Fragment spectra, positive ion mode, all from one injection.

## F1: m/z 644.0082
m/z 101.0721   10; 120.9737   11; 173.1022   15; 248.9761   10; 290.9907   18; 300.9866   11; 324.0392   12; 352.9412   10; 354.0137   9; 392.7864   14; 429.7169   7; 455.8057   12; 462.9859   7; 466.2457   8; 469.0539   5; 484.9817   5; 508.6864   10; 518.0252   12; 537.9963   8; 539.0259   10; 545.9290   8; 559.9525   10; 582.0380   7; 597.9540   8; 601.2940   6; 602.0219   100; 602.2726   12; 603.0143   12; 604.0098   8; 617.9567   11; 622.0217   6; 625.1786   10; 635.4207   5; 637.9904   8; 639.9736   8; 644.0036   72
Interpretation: By mass alone: 173.1022 C6H13N4O2+, 101.0721 C4H9N2O+. Formula: undetermined. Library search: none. Eluted at 156 s.

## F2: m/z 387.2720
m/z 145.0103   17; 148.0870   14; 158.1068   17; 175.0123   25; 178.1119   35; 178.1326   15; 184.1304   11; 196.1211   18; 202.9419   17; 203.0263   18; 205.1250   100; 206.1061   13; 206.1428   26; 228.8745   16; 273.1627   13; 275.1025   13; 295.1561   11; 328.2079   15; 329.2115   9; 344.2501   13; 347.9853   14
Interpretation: The ion is C20H36N4NaO2+. This scan alone may not settle the call. Some main peaks are unassigned, so the spectrum may be mixed. Eluted at 213 s.

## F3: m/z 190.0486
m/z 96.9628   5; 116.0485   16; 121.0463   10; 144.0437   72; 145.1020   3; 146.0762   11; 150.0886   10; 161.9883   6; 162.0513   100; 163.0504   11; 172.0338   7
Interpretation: Precursor loses CH2O2 to 144.0437, C2H2O3 to 116.0485. Formula: undetermined. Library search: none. Eluted at 70 s.

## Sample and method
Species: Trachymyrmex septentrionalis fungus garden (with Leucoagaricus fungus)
Mass spectrometer: maXis
Study design: Fungus gardens of the ant Trachymyrmex septentrionalis were collected from colonies at several sites and extracted with dichloromethane-methanol. The study is a survey of fungus garden chemistry by LC-MS/MS, with solvent blanks and standard mixes as controls.
Extract: dichloromethane-methanol 2:1
Material: fungus garden
Method: UPLC C18 reversed phase, maXis Q-TOF, ESI positive
Health: healthy
Latitude and longitude as deposited: 33.08 N, 81.77 W
Setting: Georgia (colony collection site)
Data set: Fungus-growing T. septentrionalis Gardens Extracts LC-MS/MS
Tags: Trachymyrmex septentrionalis
